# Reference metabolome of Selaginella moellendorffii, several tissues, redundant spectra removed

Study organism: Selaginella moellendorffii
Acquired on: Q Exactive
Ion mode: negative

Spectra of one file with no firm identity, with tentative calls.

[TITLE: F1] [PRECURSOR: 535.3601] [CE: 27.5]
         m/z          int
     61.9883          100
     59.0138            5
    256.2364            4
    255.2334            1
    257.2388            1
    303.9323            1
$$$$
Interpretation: Low-mass fragments fit 59.0138 C2H3O2-. Ranked ion formulas (unconfirmed): C26H51N2O9- 0.47. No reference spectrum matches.

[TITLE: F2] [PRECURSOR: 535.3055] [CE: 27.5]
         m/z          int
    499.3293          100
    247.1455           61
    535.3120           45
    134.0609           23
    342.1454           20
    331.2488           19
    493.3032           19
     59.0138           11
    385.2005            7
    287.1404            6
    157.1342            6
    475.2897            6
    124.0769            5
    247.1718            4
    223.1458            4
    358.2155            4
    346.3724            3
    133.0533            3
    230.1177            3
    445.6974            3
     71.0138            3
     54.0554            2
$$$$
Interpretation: Neutral losses: HCl to 499.3293. Low-mass fragments fit 124.0769 C7H10NO-, 59.0138 C2H3O2-. Formula: undetermined. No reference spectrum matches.

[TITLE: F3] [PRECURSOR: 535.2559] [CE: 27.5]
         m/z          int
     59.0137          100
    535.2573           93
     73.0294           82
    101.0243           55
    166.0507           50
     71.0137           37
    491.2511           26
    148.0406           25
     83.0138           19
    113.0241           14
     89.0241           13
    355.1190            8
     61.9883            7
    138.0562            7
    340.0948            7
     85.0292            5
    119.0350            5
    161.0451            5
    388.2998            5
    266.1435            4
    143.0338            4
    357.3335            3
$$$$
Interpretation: Low-mass fragments fit 138.0562 C7H8NO2-, 113.0241 C5H5O3-, 101.0243 C4H5O3-, 89.0241 C3H5O3-, 83.0138 C4H3O2-, 73.0294 C3H5O2-, 71.0137 C3H3O2-, 59.0137 C2H3O2-. Ranked ion formulas (unconfirmed): C29H35N4O6- 0.09. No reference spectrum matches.

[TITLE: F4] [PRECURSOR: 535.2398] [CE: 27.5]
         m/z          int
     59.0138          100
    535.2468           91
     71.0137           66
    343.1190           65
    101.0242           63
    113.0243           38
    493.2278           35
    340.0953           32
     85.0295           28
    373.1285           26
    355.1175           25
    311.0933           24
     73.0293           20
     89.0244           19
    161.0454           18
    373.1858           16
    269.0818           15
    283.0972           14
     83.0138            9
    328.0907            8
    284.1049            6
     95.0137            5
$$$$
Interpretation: Low-mass fragments fit 113.0243 C5H5O3-, 101.0242 C4H5O3-, 89.0244 C3H5O3-, 85.0295 C4H5O2-, 83.0138 C4H3O2-, 73.0293 C3H5O2-, 71.0137 C3H3O2-, 59.0138 C2H3O2-. Often a marker: 113.0243 (hexuronic acid or hexose fragment), 89.0244 (lactate); isomers are possible. Formula: undetermined. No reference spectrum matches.

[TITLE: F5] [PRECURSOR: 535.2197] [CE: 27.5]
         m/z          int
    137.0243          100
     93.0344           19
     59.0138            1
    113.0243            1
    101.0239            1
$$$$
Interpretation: Fragments: 137.0243 C7H5O3-, 93.0344 C6H5O-. Ion formula probably C27H35O11-. Confidence 0.71.

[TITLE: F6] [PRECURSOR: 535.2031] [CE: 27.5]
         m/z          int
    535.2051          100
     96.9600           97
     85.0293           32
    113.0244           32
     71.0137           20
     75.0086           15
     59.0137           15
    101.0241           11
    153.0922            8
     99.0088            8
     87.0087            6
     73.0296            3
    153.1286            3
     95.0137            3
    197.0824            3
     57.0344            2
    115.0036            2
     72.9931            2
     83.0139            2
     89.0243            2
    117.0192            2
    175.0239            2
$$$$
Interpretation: Fragment formulas: 113.0244 C5H5O3-, 85.0293 C4H5O2-. Ion formula probably C23H35O14-. Confidence 0.56.

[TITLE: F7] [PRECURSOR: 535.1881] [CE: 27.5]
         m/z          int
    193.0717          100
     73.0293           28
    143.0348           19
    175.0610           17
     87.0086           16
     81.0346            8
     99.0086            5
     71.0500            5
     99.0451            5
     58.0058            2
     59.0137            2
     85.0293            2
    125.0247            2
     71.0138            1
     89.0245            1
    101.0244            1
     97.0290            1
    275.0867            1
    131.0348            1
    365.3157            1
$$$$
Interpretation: Low-mass fragments fit 99.0086 C4H3O3-, 87.0086 C3H3O3-, 81.0346 C5H5O-, 73.0293 C3H5O2-. Ranked ion formulas (unconfirmed): C32H27N2O6- 0.30. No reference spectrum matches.

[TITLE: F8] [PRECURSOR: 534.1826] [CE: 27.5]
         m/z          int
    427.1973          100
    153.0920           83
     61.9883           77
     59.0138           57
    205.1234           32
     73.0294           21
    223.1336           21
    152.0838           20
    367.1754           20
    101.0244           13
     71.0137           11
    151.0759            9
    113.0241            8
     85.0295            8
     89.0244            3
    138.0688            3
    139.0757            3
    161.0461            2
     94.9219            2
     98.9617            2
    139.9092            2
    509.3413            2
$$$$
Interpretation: Low-mass fragments fit 113.0241 C5H5O3-, 101.0244 C4H5O3-, 85.0295 C4H5O2-, 73.0294 C3H5O2-, 71.0137 C3H3O2-, 59.0138 C2H3O2-. Formula: undetermined. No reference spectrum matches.

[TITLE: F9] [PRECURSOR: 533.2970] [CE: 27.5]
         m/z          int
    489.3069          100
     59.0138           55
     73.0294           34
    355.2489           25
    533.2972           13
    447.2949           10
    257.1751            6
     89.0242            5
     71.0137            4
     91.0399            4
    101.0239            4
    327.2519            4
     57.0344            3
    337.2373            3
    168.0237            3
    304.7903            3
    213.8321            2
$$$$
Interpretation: Neutral losses: CO2 to 489.3069. Fragments: 489.3069 C25H45O9-, 73.0294 C3H5O2-, 59.0138 C2H3O2-. Ion C26H45O11-, likely [M-H]- of C26H46O11; structure open. Confidence 0.73.

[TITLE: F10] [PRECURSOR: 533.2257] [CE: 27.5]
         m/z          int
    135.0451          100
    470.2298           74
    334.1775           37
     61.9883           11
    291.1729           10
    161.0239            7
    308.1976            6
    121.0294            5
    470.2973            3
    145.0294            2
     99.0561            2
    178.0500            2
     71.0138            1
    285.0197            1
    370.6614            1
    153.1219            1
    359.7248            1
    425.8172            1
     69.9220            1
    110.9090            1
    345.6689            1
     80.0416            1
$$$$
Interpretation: Ranked ion formulas (unconfirmed): C25H33N4O9- 0.20. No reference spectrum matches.

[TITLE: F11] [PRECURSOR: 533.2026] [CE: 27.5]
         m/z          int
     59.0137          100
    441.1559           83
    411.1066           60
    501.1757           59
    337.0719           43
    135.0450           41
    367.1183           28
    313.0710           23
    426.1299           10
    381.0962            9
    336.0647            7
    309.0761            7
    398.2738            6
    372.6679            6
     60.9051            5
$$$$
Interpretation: Neutral losses: CH4O to 501.1757. Fragments: 441.1559 C24H25O8-, 367.1183 C21H19O6-, 135.0450 C8H7O2-, 59.0137 C2H3O2-. Ion formula probably C27H33O11-. Confidence 0.87.

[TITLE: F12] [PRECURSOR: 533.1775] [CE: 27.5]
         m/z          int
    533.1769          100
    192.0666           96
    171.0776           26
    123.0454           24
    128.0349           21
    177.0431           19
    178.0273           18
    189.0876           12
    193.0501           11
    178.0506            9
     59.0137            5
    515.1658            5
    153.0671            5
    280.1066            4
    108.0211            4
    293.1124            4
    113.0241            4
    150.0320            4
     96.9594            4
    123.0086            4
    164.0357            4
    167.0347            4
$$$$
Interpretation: Low-mass fragments fit 171.0776 C7H11N2O3-, 123.0454 C7H7O2-, 59.0137 C2H3O2-. Formula: undetermined. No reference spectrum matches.

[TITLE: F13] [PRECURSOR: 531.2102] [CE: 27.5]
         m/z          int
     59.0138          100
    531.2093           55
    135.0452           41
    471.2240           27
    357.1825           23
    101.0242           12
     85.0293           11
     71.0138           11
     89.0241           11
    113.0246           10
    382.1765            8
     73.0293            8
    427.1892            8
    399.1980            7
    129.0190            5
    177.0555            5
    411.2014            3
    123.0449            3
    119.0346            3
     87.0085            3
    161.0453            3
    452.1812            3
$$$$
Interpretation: Low-mass fragments fit 113.0246 C5H5O3-, 101.0242 C4H5O3-, 89.0241 C3H5O3-, 85.0293 C4H5O2-, 73.0293 C3H5O2-, 71.0138 C3H3O2-, 59.0138 C2H3O2-. Formula: undetermined. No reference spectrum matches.

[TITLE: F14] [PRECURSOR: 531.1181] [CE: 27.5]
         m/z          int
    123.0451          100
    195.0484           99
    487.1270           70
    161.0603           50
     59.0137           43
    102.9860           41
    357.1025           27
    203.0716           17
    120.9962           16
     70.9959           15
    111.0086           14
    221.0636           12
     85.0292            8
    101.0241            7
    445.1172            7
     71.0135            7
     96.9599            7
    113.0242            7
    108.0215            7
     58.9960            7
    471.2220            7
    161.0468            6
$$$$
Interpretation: Low-mass fragments fit 123.0451 C7H7O2-, 113.0242 C5H5O3-, 111.0086 C5H3O3-, 101.0241 C4H5O3-, 85.0292 C4H5O2-, 71.0135 C3H3O2-, 59.0137 C2H3O2-. Formula: undetermined. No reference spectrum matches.

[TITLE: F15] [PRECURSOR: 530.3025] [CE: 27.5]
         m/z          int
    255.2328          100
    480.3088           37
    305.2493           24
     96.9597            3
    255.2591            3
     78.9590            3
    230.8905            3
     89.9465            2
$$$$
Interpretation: Fragments: 480.3088 C23H47NO7P-, 255.2328 C16H31O2-. A weak lead: LPC 16:0, C24H50NO7P, [M+Cl]-. Confidence 0.68.

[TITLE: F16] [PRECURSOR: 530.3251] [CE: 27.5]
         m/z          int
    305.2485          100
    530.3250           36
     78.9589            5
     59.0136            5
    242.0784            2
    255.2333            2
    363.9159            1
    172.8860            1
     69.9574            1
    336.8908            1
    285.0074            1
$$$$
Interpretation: Peaks explained: 305.2485 C20H33O2-, 78.9589 O3P-. Ion C27H49NO7P-, likely [M-H]- of C27H50NO7P; structure open. Confidence 0.94.
Chance of each structure for C27H50NO7P [M-H]-: CCCCCCCCC=CCC=CCC=CCCCC(=O)OCC(O)COP(=O)(O)OCCN(C)C (in silico): 12%; none of these: 88%

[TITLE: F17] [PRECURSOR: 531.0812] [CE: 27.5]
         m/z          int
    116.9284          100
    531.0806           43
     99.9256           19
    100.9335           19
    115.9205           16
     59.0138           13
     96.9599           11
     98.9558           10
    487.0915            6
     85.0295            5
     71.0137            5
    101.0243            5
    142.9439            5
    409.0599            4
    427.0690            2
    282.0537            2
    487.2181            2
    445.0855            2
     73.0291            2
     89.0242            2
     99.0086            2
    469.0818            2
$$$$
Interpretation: Low-mass fragments fit 85.0295 C4H5O2-, 59.0138 C2H3O2-. Formula: undetermined. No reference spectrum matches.

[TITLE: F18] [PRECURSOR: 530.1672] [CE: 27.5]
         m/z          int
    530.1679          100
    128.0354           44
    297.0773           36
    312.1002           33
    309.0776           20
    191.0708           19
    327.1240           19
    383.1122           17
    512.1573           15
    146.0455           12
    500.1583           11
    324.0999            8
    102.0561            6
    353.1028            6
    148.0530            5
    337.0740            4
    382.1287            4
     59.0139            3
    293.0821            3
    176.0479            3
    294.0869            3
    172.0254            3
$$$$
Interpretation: Neutral losses: H2O to 512.1573, CH2O to 500.1583. Peaks explained: 512.1573 C26H26NO10-, 327.1240 C19H19O5-, 309.0776 C18H13O5-, 297.0773 C17H13O5-, 191.0708 C11H11O3-, 128.0354 C5H6NO3-. Ion formula probably C26H28NO11-. Confidence 0.81.

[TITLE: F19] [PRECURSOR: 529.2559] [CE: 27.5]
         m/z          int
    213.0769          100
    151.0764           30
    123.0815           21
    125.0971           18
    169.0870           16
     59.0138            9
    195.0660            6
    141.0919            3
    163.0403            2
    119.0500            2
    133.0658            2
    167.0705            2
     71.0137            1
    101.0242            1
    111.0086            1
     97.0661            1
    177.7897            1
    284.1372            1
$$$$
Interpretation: Low-mass fragments fit 125.0971 C8H13O-, 123.0815 C8H11O-, 59.0138 C2H3O2-. Formula: undetermined. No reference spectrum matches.

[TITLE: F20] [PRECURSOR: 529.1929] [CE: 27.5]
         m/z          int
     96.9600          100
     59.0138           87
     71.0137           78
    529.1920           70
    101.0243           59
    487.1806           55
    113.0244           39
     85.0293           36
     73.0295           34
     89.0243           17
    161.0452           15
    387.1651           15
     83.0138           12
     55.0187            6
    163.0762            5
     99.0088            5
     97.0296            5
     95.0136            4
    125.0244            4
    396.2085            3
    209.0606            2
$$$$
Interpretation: Fragment formulas: 71.0137 C3H3O2-, 59.0138 C2H3O2-. Ion C24H33O13-, likely [M-H]- of C24H34O13; structure open. Confidence 0.88.

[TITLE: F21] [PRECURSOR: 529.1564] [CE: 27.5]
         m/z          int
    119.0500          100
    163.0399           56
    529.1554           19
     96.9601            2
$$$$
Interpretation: Fragment formulas: 163.0399 C9H7O3-, 119.0500 C8H7O-. Ion C23H29O14-, likely [M-H]- of C23H30O14; structure open. Confidence 0.82.

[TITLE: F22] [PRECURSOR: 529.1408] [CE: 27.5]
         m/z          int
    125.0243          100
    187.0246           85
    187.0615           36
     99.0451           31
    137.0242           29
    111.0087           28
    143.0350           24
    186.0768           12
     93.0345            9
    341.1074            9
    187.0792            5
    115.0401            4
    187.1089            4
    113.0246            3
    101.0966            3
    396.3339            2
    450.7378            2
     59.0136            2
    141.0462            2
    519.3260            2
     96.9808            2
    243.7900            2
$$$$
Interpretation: Ranked ion formulas (unconfirmed): C32H21N2O6- 0.65. Top candidate: [M-H]- of C32H22N2O6. If C32H21N2O6-: fragments: 187.0246 C7H7O6-, 125.0243 C6H5O3-, 99.0451 C5H7O2-. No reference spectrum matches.
